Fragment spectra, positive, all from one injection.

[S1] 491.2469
491.2469(100%) [C21H40NaO11+ precursor];
135.0807(22%) [C9H11O+];
173.0965(19%) [C12H13O+];
209.1173(18%) [C12H17O3+];
95.0857(11%) [C7H11+];
95.0492(9%) [C6H7O+];
109.0650(8%) [C7H9O+];
93.0701(7%) [C7H9+];
107.0858(7%) [C8H11+];
119.0860(6%) [C9H11+]
Annotation: Likely formula C21H40O11 ([M+Na]+, ion C21H40NaO11+). Class: Carboxylic acids and derivatives. Another ion of the same compound would help confirm this. Retention time: 6.9 min.

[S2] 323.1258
205.0862(100%) [C12H13O3+];
177.0912(85%) [C11H13O2+];
237.1123(49%) [C13H17O4+];
259.0733(48%) [C13H16KO3+];
277.0838(40%) [C13H18KO4+];
163.0756(35%) [C10H11O2+];
209.0810(32%) [C11H13O4+];
159.0806(31%) [C11H11O+];
241.0629(27%) [C13H14KO2+];
111.0442(27%) [C6H7O2+]
Annotation: Ion formula probably C15H24KO5+. Retention time: 7.0 min.

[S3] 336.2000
115.0755(100%) [C6H11O2+];
101.0599(28%) [C5H9O2+];
301.1650(15%);
259.1543(9%) [C13H23O5+];
187.0968(9%);
111.0442(9%) [C6H7O2+];
129.0547(6%) [C6H9O3+];
183.1018(4%);
241.1433(3%);
319.1541(3%)
Annotation: Ion formula probably C13H31NNaO7+. Another ion of the same compound would help confirm this. Retention time: 7.1 min.

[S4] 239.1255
239.1260(100%) [C11H20NaO4+ precursor];
161.0963(11%) [C11H13O+];
207.1014(11%);
179.1068(10%) [C11H15O2+];
119.0858(9%) [C9H11+];
133.1014(8%) [C10H13+];
221.1535(7%);
221.1177(7%);
107.0858(6%) [C8H11+];
147.0807(6%) [C10H11O+]
Annotation: Likely formula C11H20O4 ([M+Na]+, ion C11H20NaO4+). A better scan would help confirm this. Retention time: 7.1 min.

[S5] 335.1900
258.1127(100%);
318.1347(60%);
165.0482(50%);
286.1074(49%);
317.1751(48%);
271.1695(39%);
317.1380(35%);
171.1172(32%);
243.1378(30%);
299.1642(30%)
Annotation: Low-mass fragments fit 171.1172 C13H15+. Retention time: 7.1 min.

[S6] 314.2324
162.1125(100%) [C7H16NO3+];
255.1590(39%) [C14H23O4+];
314.2321(24%) [C17H32NO4+ precursor];
153.1275(4%)
Annotation: Ion formula probably C17H32NO4+. Retention time: 7.3 min.

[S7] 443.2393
208.0971(100%) [C11H14NO3+];
154.0501(40%) [C7H8NO3+];
147.0654(40%) [C6H11O4+];
129.0547(35%) [C6H9O3+];
111.0442(23%) [C6H7O2+];
201.1122(19%) [C10H17O4+];
101.0598(15%) [C5H9O2+];
336.1443(12%);
136.0395(7%) [C7H6NO2+];
117.0548(4%) [C5H9O3+]
Annotation: Ion formula probably C21H35N2O8+. Another ion of the same compound would help confirm this. Retention time: 7.4 min.

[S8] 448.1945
448.1946(100%) [C21H31NNaO8+ precursor];
125.0598(21%) [C7H9O2+];
183.1018(14%) [C10H15O3+];
99.0442(13%) [C5H7O2+];
199.0965(12%) [C10H15O4+];
111.0441(11%) [C6H7O2+];
381.1920(10%) [C20H29O7+];
151.0754(10%) [C9H11O2+];
349.1652(9%) [C19H25O6+];
169.0864(8%) [C9H13O3+]
Annotation: Ion formula probably C21H31NNaO8+. Another ion of the same compound would help confirm this. Retention time: 7.4 min.

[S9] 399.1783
249.1124(100%) [C14H17O4+];
205.1226(71%) [C13H17O2+];
207.1018(22%) [C12H15O3+];
203.1068(21%) [C13H15O2+];
399.1744(15%) [C21H28NaO6+ precursor];
381.1915(10%);
89.0234(9%) [C3H5O3+];
293.1384(5%) [C16H21O5+];
89.0598(4%);
187.0754(3%)
Annotation: Ion formula probably C21H28NaO6+. Another ion of the same compound would help confirm this. Retention time: 7.5 min.

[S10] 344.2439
344.2442(100%) [C18H34NO5+ precursor];
285.1700(21%) [C15H25O5+];
132.1021(20%) [C6H14NO2+];
327.1799(15%);
295.1525(12%);
173.0448(12%) [C7H9O5+];
309.1682(10%);
83.0858(9%) [C6H11+];
107.0859(9%) [C8H11+];
249.1485(9%) [C15H21O3+]
Annotation: The ion is C18H34NO5+. A better scan would help confirm this. Retention time: 7.5 min.

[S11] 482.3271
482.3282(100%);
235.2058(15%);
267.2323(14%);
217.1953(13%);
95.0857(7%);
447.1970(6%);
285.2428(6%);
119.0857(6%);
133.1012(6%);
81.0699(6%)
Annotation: Candidate ion formulas, none certain: C30H44NO4+ (82% of fragment height). If right, neutral C30H43NO4, [M+H]+. Under C30H44NO4+: fragment formulas: 285.2428 C17H33O3+, 267.2323 C17H31O2+, 235.2058 C16H27O+, 217.1953 C16H25+, 133.1012 C10H13+, 119.0857 C9H11+, 95.0857 C7H11+, 81.0699 C6H9+. Retention time: 7.5 min.

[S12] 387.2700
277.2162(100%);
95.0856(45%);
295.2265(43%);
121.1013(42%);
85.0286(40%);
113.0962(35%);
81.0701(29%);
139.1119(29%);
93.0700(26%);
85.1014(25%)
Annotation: Low-mass fragments fit 139.1119 C9H15O+, 121.1013 C9H13+, 113.0962 C7H13O+, 95.0856 C7H11+, 93.0700 C7H9+, 85.1014 C6H13+, 85.0286 C4H5O2+, 81.0701 C6H9+. Retention time: 7.5 min.

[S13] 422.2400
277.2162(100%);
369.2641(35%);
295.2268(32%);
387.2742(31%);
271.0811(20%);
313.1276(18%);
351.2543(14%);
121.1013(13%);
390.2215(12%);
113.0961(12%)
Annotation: Low-mass fragments fit 121.1013 C9H13+, 113.0961 C7H13O+. Retention time: 7.5 min.

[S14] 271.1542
137.0599(100%) [C8H9O2+];
143.0705(89%) [C7H11O3+];
221.1537(85%);
193.1590(73%) [C13H21O+];
229.0612(63%);
111.0442(59%) [C6H7O2+];
113.0963(59%) [C7H13O+];
257.0561(52%);
85.1014(45%) [C6H13+];
221.1187(42%)
Annotation: Likely formula C14H22O5 ([M+H]+, ion C14H23O5+). Retention time: 7.6 min.

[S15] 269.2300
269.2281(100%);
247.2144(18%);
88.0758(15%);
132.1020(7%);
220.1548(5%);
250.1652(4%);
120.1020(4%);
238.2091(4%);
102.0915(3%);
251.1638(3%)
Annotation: Low-mass fragments fit 102.0915 C5H12NO+, 88.0758 C4H10NO+. Retention time: 7.7 min.

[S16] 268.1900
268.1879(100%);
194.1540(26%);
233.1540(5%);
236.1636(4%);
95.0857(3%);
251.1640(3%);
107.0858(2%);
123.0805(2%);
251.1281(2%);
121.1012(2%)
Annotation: Precursor loses CH4O to 236.1636, H2O + NH3 to 233.1540. Low-mass fragments fit 123.0805 C8H11O+, 121.1012 C9H13+, 107.0858 C8H11+, 95.0857 C7H11+. Retention time: 7.7 min.

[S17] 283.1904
265.1801(100%) [C16H25O3+];
177.0913(68%);
247.1699(48%) [C16H23O2+];
205.1228(47%) [C13H17O2+];
191.1069(46%);
107.0857(44%) [C8H11+];
145.1015(43%) [C11H13+];
109.1014(42%) [C8H13+];
219.1742(41%) [C15H23O+];
205.1588(38%) [C14H21O+]
Annotation: The ion is C16H27O4+. A better scan would help confirm this. Retention time: 7.7 min.

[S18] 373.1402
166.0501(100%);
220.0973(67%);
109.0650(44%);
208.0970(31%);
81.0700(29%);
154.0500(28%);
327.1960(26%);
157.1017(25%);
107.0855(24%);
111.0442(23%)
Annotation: Candidate ion formulas, none certain: C19H21N2O6+ (87% of fragment height). If right, neutral C19H20N2O6, [M+H]+. Under C19H21N2O6+: fragments: 220.0973 C12H14NO3+, 208.0970 C11H14NO3+, 166.0501 C8H8NO3+, 157.1017 C12H13+, 154.0500 C7H8NO3+, 111.0442 C6H7O2+, 109.0650 C7H9O+, 107.0855 C8H11+, 81.0700 C6H9+. Retention time: 7.7 min.

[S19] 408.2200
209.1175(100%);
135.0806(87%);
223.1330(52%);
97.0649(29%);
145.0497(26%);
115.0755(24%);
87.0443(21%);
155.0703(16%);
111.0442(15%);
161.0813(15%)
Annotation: Candidate ion formulas, none certain: C22H34NO4S+ (82% of fragment height). Low-mass fragments fit 161.0813 C7H13O4+, 155.0703 C8H11O3+, 145.0497 C6H9O4+, 135.0806 C9H11O+, 115.0755 C6H11O2+, 111.0442 C6H7O2+, 97.0649 C6H9O+, 87.0443 C4H7O2+. Retention time: 7.7 min.

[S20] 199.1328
121.1013(100%) [C9H13+];
107.0856(95%) [C8H11+];
149.0963(81%) [C10H13O+];
100.0757(49%);
93.0700(29%) [C7H9+];
167.1068(26%) [C10H15O2+];
109.0649(24%) [C7H9O+];
105.0700(24%) [C8H9+];
139.1119(23%) [C9H15O+];
181.1225(22%) [C11H17O2+]
Annotation: Likely formula C11H18O3 ([M+H]+, ion C11H19O3+). Retention time: 7.8 min.

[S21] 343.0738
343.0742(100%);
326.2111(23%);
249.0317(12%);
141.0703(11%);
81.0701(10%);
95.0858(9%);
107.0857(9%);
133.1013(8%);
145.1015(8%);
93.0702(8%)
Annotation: Low-mass fragments fit 145.1015 C11H13+, 141.0703 C11H9+, 133.1013 C10H13+, 107.0857 C8H11+, 95.0858 C7H11+, 93.0702 C7H9+, 81.0701 C6H9+. Retention time: 7.9 min.

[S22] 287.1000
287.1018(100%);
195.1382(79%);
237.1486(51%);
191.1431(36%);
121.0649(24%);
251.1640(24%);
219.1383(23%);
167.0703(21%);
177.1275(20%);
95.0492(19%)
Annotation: Low-mass fragments fit 121.0649 C8H9O+, 95.0492 C6H7O+. Retention time: 8.0 min.

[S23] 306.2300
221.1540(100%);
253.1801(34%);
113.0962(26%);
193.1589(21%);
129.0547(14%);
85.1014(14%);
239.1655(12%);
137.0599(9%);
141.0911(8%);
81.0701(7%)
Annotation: Low-mass fragments fit 113.0962 C7H13O+, 85.1014 C6H13+, 81.0701 C6H9+. Retention time: 8.0 min.

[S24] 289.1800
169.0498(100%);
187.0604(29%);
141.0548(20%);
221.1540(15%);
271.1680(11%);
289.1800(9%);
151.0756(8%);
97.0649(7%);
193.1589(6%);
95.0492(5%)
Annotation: The ion is C18H25O3+. A better scan would help confirm this. Some main peaks are unassigned, so the spectrum may be mixed. Retention time: 8.3 min.

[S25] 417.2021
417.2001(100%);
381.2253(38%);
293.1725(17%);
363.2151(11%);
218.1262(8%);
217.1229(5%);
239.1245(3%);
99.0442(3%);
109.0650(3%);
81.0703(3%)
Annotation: Precursor loses HCl to 381.2253. Low-mass fragments fit 109.0650 C7H9O+, 99.0442 C5H7O2+, 81.0703 C6H9+. Retention time: 8.4 min.

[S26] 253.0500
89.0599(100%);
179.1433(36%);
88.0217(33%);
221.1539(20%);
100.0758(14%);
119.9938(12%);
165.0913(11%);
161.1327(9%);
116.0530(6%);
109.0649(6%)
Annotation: The ion is C8H17N2OS3+. A better scan would help confirm this. Some main peaks are unassigned, so the spectrum may be mixed. Retention time: 8.5 min.

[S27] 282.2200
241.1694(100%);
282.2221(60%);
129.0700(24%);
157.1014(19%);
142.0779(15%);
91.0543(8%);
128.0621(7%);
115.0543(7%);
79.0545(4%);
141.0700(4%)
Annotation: Low-mass fragments fit 157.1014 C12H13+, 129.0700 C10H9+, 115.0543 C9H7+, 91.0543 C7H7+. Retention time: 8.5 min.

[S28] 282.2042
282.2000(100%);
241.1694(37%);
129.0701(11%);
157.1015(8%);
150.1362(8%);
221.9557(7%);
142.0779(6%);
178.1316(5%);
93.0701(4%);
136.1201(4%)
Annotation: No confident match or formula. Retention time: 8.5 min.

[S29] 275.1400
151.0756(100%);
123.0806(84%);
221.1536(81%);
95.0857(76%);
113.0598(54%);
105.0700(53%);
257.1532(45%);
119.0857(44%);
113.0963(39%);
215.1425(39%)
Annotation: Low-mass fragments fit 151.0756 C9H11O2+, 123.0806 C8H11O+, 119.0857 C9H11+, 113.0963 C7H13O+, 113.0598 C6H9O2+, 105.0700 C8H9+, 95.0857 C7H11+. Retention time: 8.7 min.

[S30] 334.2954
334.2956(100%) [C18H40NO4+ precursor];
118.0864(43%) [C5H12NO2+];
162.1127(16%) [C7H16NO3+];
88.0758(8%) [C4H10NO+];
144.1021(6%) [C7H14NO2+];
217.1224(6%);
316.2855(4%) [C18H38NO3+];
249.1489(4%);
221.1537(3%);
317.1710(3%)
Annotation: [M+H]+ of C18H39NO4; a weak lead is 1-[bis(2-hydroxyethyl)amino]-3-undecoxypropan-2-ol, CCCCCCCCCCCOCC(O)CN(CCO)CCO or something close to it. Retention time: 8.9 min.
Structure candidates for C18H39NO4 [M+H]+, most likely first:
27% 1-[bis(2-hydroxyethyl)amino]-3-undecoxypropan-2-ol, CCCCCCCCCCCOCC(O)CN(CCO)CCO
73% none of these

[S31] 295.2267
295.2261(100%) [C18H31O3+ precursor];
172.1416(63%);
277.2163(50%) [C18H29O2+];
171.1382(29%) [C10H19O2+];
107.0857(26%) [C8H11+];
131.0858(18%) [C10H11+];
149.0964(17%) [C10H13O+];
151.1120(15%) [C10H15O+];
93.0701(15%) [C7H9+];
121.1014(14%) [C9H13+]
Annotation: The ion is C18H31O3+. Retention time: 9.0 min.

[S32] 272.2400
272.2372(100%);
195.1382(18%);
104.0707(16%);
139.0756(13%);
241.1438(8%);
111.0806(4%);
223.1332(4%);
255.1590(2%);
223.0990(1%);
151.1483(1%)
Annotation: Unassigned. Retention time: 9.0 min.

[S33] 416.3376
291.1956(100%);
85.0286(84%) [C4H5O2+];
416.3395(63%) [C23H46NO5+ precursor];
273.1848(26%);
81.0701(17%) [C6H9+];
327.1718(14%);
121.1014(14%) [C9H13+];
131.0858(12%) [C10H11+];
107.0857(12%) [C8H11+];
93.0701(11%) [C7H9+]
Annotation: Ion formula probably C23H46NO5+. A better scan would help confirm this. Retention time: 9.1 min.

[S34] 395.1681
395.1679(100%) [C18H28NaO8+ precursor];
303.2315(15%);
107.0858(6%) [C8H11+];
95.0856(5%) [C7H11+];
81.0701(5%) [C6H9+];
109.1016(5%) [C8H13+];
133.1012(4%) [C10H13+];
121.1013(4%) [C9H13+];
93.0701(4%) [C7H9+];
97.1014(4%) [C7H13+]
Annotation: Likely formula C18H28O8 ([M+Na]+, ion C18H28NaO8+). Another ion of the same compound would help confirm this. Retention time: 9.1 min.

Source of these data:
Source given for the study: environmental samples
Mass spectrometer: Q Exactive
Material: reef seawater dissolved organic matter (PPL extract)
Setting: coral reef, Moorea
Extract: solid-phase extraction (PPL)
Title: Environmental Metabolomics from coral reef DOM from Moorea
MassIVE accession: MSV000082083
